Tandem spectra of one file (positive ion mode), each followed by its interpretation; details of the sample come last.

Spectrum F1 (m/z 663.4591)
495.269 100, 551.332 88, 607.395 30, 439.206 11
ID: [M+H]+ of C42H63O4P, probably Tris(2,4-di-tert-butylphenyl)phosphate, CC(C)(C)c1ccc(OP(=O)(Oc2ccc(C(C)(C)C)cc2C(C)(C)C)Oc2ccc(C(C)(C)C)cc2C(C)(C)C)c(C(C)(C)C)c1. Likely class: Organic phosphoric acids and derivatives. Retention 3253 s.
Assigned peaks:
- 439.206 = C26H32O4P+
- 495.269 = C30H40O4P+
- 551.332 = C34H48O4P+
- 607.395 = C38H56O4P+
Chance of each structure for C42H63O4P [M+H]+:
- Tris(2,4-di-tert-butylphenyl)phosphate, CC(C)(C)c1ccc(OP(=O)(Oc2ccc(C(C)(C)C)cc2C(C)(C)C)Oc2ccc(C(C)(C)C)cc2C(C)(C)C)c(C(C)(C)C)c1, p=80%
- tris(3,5-ditert-butylphenyl) phosphate, CC(C)(C)c1cc(OP(=O)(Oc2cc(C(C)(C)C)cc(C(C)(C)C)c2)Oc2cc(C(C)(C)C)cc(C(C)(C)C)c2)cc(C(C)(C)C)c1, p=4%
- none of these, p=16%

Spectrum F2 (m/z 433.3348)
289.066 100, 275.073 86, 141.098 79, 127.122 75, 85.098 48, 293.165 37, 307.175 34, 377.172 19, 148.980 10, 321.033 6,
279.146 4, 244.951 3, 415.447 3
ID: Tentative composition C27H45O4+. A better scan would help confirm this. Some main peaks are unassigned, so the spectrum may be mixed. Retention 3245 s.

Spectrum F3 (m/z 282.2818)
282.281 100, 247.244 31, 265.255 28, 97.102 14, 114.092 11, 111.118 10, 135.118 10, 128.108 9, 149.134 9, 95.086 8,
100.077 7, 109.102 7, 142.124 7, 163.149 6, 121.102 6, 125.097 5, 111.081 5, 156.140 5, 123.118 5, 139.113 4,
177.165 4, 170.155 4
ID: Tentatively the lipid FA 18:1 amide (C18H35NO, [M+H]+). Retention 3266 s.
Assigned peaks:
- 95.086 = C7H11+
- 97.102 = C7H13+
- 100.077 = C5H10NO+
- 109.102 = C8H13+
- 111.081 = C7H11O+
- 111.118 = C8H15+
- 114.092 = C6H12NO+
- 121.102 = C9H13+
- 123.118 = C9H15+
- 125.097 = C8H13O+
- 128.108 = C7H14NO+
- 135.118 = C10H15+
- 139.113 = C9H15O+
- 142.124 = C8H16NO+
- 149.134 = C11H17+
- 156.140 = C9H18NO+
- 170.155 = C10H20NO+
- 247.244 = C18H31+
- 265.255 = C18H33O+
- 282.281 = C18H36NO+ precursor

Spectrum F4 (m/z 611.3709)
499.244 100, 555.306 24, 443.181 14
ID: Tentative composition C40H52O3P+. Likely class: Benzene and substituted derivatives. Retention 3201 s.
Assigned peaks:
- 443.181 = C28H28O3P+
- 499.244 = C32H36O3P+
- 555.306 = C36H44O3P+
Chance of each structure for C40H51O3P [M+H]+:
- CC(C)(C)c1ccc(OP(Oc2ccc(-c3ccccc3)cc2)Oc2ccc(C(C)(C)C)cc2C(C)(C)C)c(C(C)(C)C)c1 (in silico), p=10%
- none of these, p=90%

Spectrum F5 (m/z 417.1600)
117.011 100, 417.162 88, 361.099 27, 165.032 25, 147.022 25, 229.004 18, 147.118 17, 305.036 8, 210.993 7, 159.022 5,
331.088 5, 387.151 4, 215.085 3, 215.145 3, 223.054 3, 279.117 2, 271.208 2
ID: Tentatively CC(C)(C)c1ccc(OP2OCC3(COP(O)OC3)CO2)c(C(C)(C)C)c1 or a related isomer (C19H30O6P2, [M+H]+). Retention 3234 s.
Assigned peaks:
- 147.022 = C5H8O3P+
- 147.118 = C11H15+
- 159.022 = C6H8O3P+
- 210.993 = C5H9O5P2+
- 229.004 = C5H11O6P2+
- 305.036 = C11H15O6P2+
- 331.088 = C14H21O5P2+
- 361.099 = C15H23O6P2+
- 417.162 = C19H31O6P2+ precursor
Chance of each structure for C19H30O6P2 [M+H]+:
- CC(C)(C)c1ccc(OP2OCC3(COP(O)OC3)CO2)c(C(C)(C)C)c1, p=35%
- CC(C)(C)c1cccc(C(C)(C)C)c1OP1OCC2(COP(O)OC2)CO1 (in silico), p=3%
- none of these, p=62%

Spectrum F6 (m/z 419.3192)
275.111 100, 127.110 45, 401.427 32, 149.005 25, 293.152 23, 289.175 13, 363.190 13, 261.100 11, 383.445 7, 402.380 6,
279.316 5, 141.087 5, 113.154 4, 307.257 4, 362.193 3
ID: The ion is C26H43O4+. A better scan would help confirm this. Some main peaks are unassigned, so the spectrum may be mixed. Retention 3225 s.

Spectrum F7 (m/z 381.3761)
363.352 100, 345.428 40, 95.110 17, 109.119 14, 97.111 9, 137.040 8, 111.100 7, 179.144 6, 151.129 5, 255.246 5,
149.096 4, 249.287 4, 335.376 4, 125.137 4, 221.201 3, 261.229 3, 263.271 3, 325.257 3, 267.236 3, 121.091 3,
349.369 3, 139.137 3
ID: The ion is C25H49O2+. A better scan would help confirm this. Some main peaks are unassigned, so the spectrum may be mixed. Retention 3192 s.

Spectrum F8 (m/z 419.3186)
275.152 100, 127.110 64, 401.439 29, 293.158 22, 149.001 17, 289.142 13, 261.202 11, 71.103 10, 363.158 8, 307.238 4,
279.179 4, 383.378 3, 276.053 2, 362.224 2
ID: Tentative composition C26H43O4+. A better scan would help confirm this. Some main peaks are unassigned, so the spectrum may be mixed. Retention 3160 s.

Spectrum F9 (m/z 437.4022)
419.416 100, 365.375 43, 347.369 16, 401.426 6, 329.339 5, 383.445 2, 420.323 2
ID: The ion is C28H53O3+. A better scan would help confirm this. Some main peaks are unassigned, so the spectrum may be mixed. Retention 3253 s.

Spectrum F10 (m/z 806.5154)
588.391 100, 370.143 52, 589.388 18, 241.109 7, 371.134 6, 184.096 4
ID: C48H69N3NaO6+; most likely C48H69N3O6 as [M+Na]+. No structure assigned. A better scan would help confirm this. Retention 3259 s.
Assigned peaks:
- 241.109 = C12H17O5+
- 588.391 = C41H50NO2+
- 589.388 = C45H49+
Chance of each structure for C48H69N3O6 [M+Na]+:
- Irganox 3114, CC(C)(C)c1cc(Cn2c(=O)n(Cc3cc(C(C)(C)C)c(O)c(C(C)(C)C)c3)c(=O)n(Cc3cc(C(C)(C)C)c(O)c(C(C)(C)C)c3)c2=O)cc(C(C)(C)C)c1O, p=30%
- none of these, p=70%

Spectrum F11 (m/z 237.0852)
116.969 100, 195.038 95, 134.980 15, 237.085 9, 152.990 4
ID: Reads as calcium adduct ion (CaC8H21O3S+). Retention 3192 s.

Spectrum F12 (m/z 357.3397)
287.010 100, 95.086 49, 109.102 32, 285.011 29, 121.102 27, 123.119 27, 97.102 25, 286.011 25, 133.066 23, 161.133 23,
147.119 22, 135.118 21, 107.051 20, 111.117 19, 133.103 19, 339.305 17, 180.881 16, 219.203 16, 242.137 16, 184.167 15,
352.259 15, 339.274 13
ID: Tentative composition C22H45O3+. A better scan would help confirm this. Retention 3227 s.

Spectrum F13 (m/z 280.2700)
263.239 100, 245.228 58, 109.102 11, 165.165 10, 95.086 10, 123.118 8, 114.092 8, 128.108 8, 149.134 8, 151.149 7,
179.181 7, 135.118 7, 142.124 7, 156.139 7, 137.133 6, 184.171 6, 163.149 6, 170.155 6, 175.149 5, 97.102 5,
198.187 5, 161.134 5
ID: No confident match or formula. Retention 3264 s.

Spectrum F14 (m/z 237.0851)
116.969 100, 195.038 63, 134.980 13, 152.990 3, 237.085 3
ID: Reads as calcium adduct ion (CaC8H21O3S+). Retention 3259 s.

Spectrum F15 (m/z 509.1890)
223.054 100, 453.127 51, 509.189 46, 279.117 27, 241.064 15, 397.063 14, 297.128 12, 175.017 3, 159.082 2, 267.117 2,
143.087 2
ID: Likely metal adduct ion. Retention 3160 s.

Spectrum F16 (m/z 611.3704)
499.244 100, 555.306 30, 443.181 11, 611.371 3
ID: Tentative composition C40H52O3P+. Retention 3260 s.
Assigned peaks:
- 443.181 = C28H28O3P+
- 499.244 = C32H36O3P+
- 555.306 = C36H44O3P+
- 611.371 = C40H52O3P+ precursor
Chance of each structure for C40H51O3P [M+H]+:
- CC(C)(C)c1ccc(OP(Oc2ccc(-c3ccccc3)cc2)Oc2ccc(C(C)(C)C)cc2C(C)(C)C)c(C(C)(C)C)c1 (in silico), p=10%
- none of these, p=90%

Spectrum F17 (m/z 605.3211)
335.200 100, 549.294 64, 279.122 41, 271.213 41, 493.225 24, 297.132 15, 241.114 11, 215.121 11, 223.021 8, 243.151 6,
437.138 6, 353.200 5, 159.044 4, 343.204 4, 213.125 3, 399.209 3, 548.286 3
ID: The ion is C33H51O6P2+. A better scan would help confirm this. Retention 3217 s.

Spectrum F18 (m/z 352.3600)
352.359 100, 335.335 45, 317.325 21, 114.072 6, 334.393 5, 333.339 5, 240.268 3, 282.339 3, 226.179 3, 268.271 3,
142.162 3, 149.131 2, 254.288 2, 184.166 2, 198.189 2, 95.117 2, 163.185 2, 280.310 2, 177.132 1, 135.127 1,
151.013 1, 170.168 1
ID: Tentative composition C23H46NO+. Retention 3294 s.
Assigned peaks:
- 335.335 = C23H43O+
- 352.359 = C23H46NO+ precursor

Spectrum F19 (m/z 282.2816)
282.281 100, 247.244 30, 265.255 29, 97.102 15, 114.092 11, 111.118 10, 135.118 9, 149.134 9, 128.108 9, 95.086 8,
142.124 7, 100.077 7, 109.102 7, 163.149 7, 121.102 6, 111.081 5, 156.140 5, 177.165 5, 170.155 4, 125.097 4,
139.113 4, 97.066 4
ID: Tentatively the lipid FA 18:1 amide (C18H35NO, [M+H]+). Retention 3206 s.
Assigned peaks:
- 95.086 = C7H11+
- 97.066 = C6H9O+
- 97.102 = C7H13+
- 100.077 = C5H10NO+
- 109.102 = C8H13+
- 111.081 = C7H11O+
- 111.118 = C8H15+
- 114.092 = C6H12NO+
- 121.102 = C9H13+
- 125.097 = C8H13O+
- 128.108 = C7H14NO+
- 135.118 = C10H15+
- 139.113 = C9H15O+
- 142.124 = C8H16NO+
- 149.134 = C11H17+
- 156.140 = C9H18NO+
- 170.155 = C10H20NO+
- 247.244 = C18H31+
- 265.255 = C18H33O+
- 282.281 = C18H36NO+ precursor

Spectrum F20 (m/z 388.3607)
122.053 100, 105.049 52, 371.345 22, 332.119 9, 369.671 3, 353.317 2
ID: The ion is C26H46NO+. A better scan would help confirm this. Some main peaks are unassigned, so the spectrum may be mixed. Retention 3226 s.

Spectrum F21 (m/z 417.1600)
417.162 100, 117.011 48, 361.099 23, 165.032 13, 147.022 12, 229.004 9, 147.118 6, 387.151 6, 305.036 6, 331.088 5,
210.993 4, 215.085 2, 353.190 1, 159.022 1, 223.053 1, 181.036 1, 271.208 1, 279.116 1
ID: Tentatively CC(C)(C)c1ccc(OP2OCC3(COP(O)OC3)CO2)c(C(C)(C)C)c1 or a related isomer (C19H30O6P2, [M+H]+). Retention 3172 s.
Assigned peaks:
- 147.022 = C5H8O3P+
- 147.118 = C11H15+
- 210.993 = C5H9O5P2+
- 229.004 = C5H11O6P2+
- 305.036 = C11H15O6P2+
- 331.088 = C14H21O5P2+
- 361.099 = C15H23O6P2+
- 387.151 = C18H29O5P2+
- 417.162 = C19H31O6P2+ precursor
Chance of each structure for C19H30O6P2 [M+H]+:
- CC(C)(C)c1ccc(OP2OCC3(COP(O)OC3)CO2)c(C(C)(C)C)c1, p=35%
- CC(C)(C)c1cccc(C(C)(C)C)c1OP1OCC2(COP(O)OC2)CO1 (in silico), p=3%
- none of these, p=62%

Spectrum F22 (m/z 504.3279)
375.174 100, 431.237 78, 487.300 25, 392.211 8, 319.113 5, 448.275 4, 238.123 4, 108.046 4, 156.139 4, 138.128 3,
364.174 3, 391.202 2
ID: Tentative composition C29H47NO4P+. Retention 3274 s.
Assigned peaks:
- 238.123 = C9H21NO4P+
- 375.174 = C21H28O4P+
- 431.237 = C25H36O4P+
- 487.300 = C29H44O4P+
Chance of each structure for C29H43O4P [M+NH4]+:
- CC(C)(C)c1cc2c(c(C(C)(C)C)c1)OP(=O)(O)Oc1c(cc(C(C)(C)C)cc1C(C)(C)C)C2, p=47%
- none of these, p=53%

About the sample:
Species: Mus musculus
Acquired on: LTQ Orbitrap Velos
Preparation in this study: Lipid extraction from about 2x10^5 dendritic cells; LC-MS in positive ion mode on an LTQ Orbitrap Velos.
Treatment: West Nile virus wild type (WNV-NY)
Time: 24 h
Material: dendritic cells
Method: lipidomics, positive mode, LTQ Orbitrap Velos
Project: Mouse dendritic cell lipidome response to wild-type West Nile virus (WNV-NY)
